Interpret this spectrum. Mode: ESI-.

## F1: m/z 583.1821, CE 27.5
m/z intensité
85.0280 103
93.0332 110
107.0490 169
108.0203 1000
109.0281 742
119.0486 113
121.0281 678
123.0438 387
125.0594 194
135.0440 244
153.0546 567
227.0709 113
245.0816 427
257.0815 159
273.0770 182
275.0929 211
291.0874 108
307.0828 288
Fragments with one fitting formula: 108.0203 C4H2N3O-. No formula scored well. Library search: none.

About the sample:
Species named by the depositors: Marchantia polymorpha
Instrument: Q Exactive
Study: Reference metabolome of Marchantia polymorpha, several tissues, redundant spectra removed
